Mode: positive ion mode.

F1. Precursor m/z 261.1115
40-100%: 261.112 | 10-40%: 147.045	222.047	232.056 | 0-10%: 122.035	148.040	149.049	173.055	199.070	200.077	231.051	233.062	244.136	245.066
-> No annotation. Retention time: 26 s.

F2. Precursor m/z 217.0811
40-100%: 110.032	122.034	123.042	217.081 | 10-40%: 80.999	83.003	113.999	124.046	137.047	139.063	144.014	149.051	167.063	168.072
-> By mass alone: 122.034 C5H4N3O+. Retention time: 28 s.

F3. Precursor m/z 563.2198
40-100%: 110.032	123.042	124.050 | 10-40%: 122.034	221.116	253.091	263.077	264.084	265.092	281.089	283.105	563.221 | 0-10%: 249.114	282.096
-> By mass alone: 124.050 C5H6N3O+, 122.034 C5H4N3O+. Retention time: 29 s.

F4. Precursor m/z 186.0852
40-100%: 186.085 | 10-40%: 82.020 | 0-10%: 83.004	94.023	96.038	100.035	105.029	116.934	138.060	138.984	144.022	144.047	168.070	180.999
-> Unassigned. Retention time: 34 s.

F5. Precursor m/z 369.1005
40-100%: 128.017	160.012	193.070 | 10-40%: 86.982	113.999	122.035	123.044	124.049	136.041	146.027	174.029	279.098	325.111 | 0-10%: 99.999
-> Precursor loses CO2 to 325.111. By mass alone: 123.044 C7H7O2+, 122.035 C5H4N3O+. Retention time: 39 s.

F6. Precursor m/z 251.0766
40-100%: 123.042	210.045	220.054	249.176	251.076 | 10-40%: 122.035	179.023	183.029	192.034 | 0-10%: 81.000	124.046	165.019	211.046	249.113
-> Precursor loses C5H7NO3 to 122.035. By mass alone: 122.035 C5H4N3O+. Retention time: 41 s.

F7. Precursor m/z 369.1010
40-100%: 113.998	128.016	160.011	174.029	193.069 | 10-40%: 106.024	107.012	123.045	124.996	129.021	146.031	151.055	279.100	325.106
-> Precursor loses C6H8O6 to 193.069. By mass alone: 151.055 C12H7+, 123.045 C7H7O2+. Retention time: 43 s.

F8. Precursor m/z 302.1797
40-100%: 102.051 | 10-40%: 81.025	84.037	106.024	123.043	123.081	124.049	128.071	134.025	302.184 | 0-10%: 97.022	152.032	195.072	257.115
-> By mass alone: 128.071 C6H10NO2+. Retention time: 52 s.

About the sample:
Organism or sample type: Pseudo-nitzschia multistriata
Mass spectrometer: impact HD
Study design: and exo-metabolomes of different Pseudo-nitzschia multistriata diatom strains were profiled by LC-MS/MS. Cell pellets (endometabolome) and culture medium extracts (exometabolome) from many strains were analysed, together with medium blanks and QC runs.
Run details: material: culture supernatant (exometabolome); extract: methanol; C18 solid phase extraction
Title: Pseudo-nitzschia multistriata
Keywords: Pseudo-nitzschia, Natural Products, Endometabolome, Exometabolome
MassIVE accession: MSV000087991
